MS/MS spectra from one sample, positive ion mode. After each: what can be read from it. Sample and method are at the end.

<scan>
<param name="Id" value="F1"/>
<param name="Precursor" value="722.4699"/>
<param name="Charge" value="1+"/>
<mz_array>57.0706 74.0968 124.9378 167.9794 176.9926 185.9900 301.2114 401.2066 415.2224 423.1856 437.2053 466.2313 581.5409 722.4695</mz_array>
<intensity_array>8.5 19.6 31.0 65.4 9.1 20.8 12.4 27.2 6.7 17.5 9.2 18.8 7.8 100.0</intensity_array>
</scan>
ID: Low-mass fragments fit 74.0968 C4H12N+. Formula: undetermined. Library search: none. RT = 8.0 min

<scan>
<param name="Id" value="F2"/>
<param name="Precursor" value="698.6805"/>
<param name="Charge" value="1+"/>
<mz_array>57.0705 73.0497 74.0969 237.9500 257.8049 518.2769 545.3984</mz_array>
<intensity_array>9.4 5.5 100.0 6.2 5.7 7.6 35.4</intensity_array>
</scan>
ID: Tentative composition C47H88NO2+. Confidence 0.68. RT = 7.6 min

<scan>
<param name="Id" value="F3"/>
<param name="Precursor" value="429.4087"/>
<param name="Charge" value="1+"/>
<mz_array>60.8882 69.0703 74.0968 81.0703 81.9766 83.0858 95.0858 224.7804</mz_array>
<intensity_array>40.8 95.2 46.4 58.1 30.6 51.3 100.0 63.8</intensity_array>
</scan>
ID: Main product ions: 95.0858 C7H11+, 69.0703 C5H9+. Tentative composition C30H53O+. Confidence 0.88. RT = 7.7 min

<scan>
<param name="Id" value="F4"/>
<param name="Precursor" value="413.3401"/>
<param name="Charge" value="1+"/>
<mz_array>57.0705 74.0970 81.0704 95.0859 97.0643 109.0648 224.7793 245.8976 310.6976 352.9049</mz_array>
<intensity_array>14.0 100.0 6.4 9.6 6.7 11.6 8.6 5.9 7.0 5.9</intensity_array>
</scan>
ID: Low-mass fragments fit 109.0648 C7H9O+, 95.0859 C7H11+, 81.0704 C6H9+. Formula: undetermined. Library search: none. RT = 7.5 min

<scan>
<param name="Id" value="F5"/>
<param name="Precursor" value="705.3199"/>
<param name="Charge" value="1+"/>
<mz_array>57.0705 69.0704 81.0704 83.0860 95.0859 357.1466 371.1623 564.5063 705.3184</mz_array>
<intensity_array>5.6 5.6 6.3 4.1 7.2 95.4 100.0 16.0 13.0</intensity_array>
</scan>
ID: Low-mass fragments fit 95.0859 C7H11+, 81.0704 C6H9+. Formula: undetermined. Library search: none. RT = 8.1 min

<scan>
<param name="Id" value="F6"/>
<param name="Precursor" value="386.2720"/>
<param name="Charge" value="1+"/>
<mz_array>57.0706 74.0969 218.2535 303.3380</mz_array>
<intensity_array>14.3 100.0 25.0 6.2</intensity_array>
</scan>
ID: Low-mass fragments fit 74.0969 C4H12N+. Formula candidates: C21H40NO3S+ 0.43. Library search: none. RT = 7.8 min

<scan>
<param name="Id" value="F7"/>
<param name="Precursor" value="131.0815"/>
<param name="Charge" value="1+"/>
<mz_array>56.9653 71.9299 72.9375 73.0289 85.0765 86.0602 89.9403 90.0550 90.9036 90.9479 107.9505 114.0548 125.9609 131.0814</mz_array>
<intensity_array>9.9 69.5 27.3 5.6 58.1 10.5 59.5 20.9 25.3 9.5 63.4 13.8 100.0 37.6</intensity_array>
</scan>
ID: Precursor loses NH3 to 114.0548, CH3NO to 86.0602, CH2O2 to 85.0765. Ion C5H11N2O2+, likely [M+H]+ of C5H10N2O2; structure open. Much of the strong signal is not assigned to this ion. RT = 9.8 min

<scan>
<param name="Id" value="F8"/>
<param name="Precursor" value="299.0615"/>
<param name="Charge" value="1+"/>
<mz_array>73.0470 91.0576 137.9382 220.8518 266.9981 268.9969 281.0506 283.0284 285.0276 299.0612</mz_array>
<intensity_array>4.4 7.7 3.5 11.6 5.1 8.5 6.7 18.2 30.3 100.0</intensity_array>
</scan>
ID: Likely metal adduct ion. Confidence 0.52. RT = 9.1 min

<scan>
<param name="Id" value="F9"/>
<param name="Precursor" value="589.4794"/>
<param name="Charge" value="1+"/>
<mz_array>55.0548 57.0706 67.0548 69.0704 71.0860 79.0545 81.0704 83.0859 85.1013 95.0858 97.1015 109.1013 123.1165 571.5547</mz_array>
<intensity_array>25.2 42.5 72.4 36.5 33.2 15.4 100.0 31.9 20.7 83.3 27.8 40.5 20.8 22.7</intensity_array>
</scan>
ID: Low-mass fragments fit 109.1013 C8H13+, 95.0858 C7H11+, 83.0859 C6H11+, 81.0704 C6H9+, 71.0860 C5H11+. Formula: undetermined. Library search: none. RT = 8.0 min

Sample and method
Source: Streptomyces sp.
Mass spectrometer: Q Exactive HF
Dataset: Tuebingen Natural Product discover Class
Keywords: Natural compounds, Streptomyces
